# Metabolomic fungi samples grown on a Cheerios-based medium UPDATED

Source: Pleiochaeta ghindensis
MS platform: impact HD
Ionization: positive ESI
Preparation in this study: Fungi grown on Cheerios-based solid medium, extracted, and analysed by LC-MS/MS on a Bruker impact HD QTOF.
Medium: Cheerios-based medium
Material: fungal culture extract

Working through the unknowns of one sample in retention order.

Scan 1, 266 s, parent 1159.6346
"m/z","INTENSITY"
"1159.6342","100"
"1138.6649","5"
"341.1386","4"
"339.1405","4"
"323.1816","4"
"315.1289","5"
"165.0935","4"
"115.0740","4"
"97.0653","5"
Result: [M+Na]+ of C57H88N10O14; a weak lead is CCC(C)C1NC(=O)C(CCC(N)=O)N(C)C(=O)C(C(C)C)N(C)C(=O)CNC(=O)C2CCCN2C(=O)C(Cc2ccccc2)NC(=O)C(C(C)CC)OC(=O)C(CCC(=O)O)N(C)C(=O)C(C(C)C)NC(=O)C2CCCCN2C1=O or something close to it. This ion alone may not settle the call. Estimated probability 0.56.

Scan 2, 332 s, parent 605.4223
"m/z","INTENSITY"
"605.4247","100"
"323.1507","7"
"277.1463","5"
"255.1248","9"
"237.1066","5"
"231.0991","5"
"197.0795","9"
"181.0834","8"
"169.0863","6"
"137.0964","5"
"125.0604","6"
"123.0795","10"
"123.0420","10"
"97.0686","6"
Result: [M+Na]+ of C30H62O10; a weak lead is Polidocanol, CCCCCCCCCCCCOCCOCCOCCOCCOCCOCCOCCOCCOCCO or something close to it. This ion alone may not settle the call. Estimated probability 0.52.

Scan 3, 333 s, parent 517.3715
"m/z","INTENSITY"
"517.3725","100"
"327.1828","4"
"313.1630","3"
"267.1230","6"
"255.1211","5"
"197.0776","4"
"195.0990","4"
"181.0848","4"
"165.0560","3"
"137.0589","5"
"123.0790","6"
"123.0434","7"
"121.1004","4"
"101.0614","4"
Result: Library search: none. No confident formula. Small ions: 121.1004 C9H13+.

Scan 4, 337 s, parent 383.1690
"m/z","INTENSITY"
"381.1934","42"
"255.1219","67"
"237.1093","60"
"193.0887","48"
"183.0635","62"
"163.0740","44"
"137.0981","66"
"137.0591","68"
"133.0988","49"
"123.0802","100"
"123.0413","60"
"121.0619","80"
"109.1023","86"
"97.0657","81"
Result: Ion formula probably C17H28NaO8+. This scan alone may not settle the call. Estimated probability 0.61.

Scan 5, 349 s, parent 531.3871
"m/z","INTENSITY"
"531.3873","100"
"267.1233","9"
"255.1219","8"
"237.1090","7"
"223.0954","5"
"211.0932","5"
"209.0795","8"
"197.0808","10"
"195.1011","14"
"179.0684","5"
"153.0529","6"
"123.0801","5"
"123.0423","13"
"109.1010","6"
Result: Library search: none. No confident formula. Small ions: 109.1010 C8H13+.

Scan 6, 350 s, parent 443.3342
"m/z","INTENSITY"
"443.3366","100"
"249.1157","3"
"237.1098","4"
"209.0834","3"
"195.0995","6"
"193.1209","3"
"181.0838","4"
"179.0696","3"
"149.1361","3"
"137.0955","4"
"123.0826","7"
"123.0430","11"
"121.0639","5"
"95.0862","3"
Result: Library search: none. No confident formula. Small ions: 95.0862 C7H11+.

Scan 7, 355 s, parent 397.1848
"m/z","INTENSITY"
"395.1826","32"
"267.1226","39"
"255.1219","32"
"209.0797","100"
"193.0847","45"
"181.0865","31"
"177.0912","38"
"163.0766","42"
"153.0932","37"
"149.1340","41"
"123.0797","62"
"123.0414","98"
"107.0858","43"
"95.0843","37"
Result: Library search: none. No confident formula. Small ions: 107.0858 C8H11+.

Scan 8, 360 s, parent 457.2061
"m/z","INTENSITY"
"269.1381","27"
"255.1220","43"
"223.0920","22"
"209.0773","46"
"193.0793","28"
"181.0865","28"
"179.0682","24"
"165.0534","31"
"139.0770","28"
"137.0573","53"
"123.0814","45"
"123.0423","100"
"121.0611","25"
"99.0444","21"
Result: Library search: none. No confident formula. Small ions: 123.0814 C8H11O+, 99.0444 C5H7O2+.

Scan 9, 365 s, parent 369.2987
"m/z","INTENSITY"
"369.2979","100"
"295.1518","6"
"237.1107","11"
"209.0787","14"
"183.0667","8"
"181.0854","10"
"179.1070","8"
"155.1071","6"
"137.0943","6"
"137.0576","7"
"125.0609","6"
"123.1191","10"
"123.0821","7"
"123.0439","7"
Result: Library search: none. No confident formula. Small ions: 155.1071 C9H15O2+.

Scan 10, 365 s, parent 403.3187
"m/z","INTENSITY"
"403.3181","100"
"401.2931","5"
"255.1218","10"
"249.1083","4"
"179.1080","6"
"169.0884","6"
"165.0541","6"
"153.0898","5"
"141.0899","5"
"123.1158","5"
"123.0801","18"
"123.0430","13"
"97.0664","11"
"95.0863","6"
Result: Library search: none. No confident formula. Small ions: 95.0863 C7H11+.

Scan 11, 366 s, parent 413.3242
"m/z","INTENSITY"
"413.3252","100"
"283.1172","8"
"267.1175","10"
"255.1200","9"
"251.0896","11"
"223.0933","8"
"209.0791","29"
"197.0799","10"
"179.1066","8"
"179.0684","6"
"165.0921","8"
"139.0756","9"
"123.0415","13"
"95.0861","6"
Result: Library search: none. No confident formula. Small ions: 95.0861 C7H11+.

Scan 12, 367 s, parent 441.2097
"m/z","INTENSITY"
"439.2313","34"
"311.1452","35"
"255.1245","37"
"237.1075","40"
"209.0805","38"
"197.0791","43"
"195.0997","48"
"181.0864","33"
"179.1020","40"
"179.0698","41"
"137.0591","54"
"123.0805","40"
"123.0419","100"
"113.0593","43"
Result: Ion C20H34NaO9+, likely [M+Na]+ of C20H34O9; structure open. This scan alone may not settle the call. Estimated probability 0.73.

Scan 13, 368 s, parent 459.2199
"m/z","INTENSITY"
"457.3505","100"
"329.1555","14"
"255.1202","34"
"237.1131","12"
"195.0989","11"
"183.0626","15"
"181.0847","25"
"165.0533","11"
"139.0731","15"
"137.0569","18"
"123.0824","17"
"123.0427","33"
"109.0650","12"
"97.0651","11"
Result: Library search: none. No confident formula. Small ions: 97.0651 C6H9O+.

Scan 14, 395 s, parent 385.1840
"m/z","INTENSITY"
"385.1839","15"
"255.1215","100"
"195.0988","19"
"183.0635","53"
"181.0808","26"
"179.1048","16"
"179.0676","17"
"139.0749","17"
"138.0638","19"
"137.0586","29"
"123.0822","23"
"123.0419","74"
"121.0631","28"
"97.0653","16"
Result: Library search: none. No confident formula. Small ions: 97.0653 C6H9O+.

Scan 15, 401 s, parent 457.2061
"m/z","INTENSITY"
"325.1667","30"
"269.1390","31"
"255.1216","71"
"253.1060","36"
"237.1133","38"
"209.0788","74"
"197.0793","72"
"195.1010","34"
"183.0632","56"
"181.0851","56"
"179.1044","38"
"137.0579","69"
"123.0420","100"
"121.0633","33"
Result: Ion C20H34NaO10+, likely [M+Na]+ of C20H34O10; structure open. This scan alone may not settle the call. Estimated probability 0.71.
